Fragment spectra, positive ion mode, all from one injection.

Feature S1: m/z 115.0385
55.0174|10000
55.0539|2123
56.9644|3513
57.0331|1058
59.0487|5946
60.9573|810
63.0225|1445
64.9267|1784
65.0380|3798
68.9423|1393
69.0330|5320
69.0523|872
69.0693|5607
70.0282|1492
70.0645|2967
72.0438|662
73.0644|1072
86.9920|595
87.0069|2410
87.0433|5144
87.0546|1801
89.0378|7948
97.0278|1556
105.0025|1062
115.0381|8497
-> Neutral losses: CO to 87.0433, C2H4 to 87.0069, CH2O2 to 69.0330, C2H4O2 to 55.0174. Low-mass fragments fit 97.0278 C5H5O2+, 87.0433 C4H7O2+, 87.0069 C3H3O3+, 70.0282 C3H4NO+, 69.0330 C4H5O+, 65.0380 C5H5+, 63.0225 C5H3+, 59.0487 C3H7O+, 57.0331 C3H5O+, 55.0539 C4H7+, 55.0174 C3H3O+. Formula: undetermined. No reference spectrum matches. Retention time: 2.5 min.

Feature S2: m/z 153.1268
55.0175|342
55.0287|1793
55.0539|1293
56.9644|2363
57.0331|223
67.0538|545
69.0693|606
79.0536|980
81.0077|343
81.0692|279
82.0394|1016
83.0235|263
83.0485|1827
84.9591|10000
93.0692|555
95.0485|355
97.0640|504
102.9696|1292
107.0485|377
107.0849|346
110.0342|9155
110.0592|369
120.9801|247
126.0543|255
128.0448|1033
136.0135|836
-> Ion C10H17O+, likely [M+H]+ of C10H16O; structure open. Much of the strong signal is not assigned to this ion. Retention time: 2.5 min.

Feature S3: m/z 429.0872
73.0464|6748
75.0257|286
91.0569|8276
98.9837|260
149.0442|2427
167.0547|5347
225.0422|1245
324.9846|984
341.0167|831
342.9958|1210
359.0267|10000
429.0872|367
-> Reads as siloxane background ion. Retention time: 2.5 min.

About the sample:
Organism: Homo sapiens
Mass spectrometer: Orbitrap Fusion Lumos
Preparation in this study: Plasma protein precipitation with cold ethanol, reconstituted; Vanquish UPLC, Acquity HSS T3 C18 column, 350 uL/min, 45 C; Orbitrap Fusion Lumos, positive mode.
Material: plasma (NIST RM 8231 suite)
Method: C18 HSS T3, positive mode
Group: suite 2 material B
Extract: cold ethanol protein precipitation
Title: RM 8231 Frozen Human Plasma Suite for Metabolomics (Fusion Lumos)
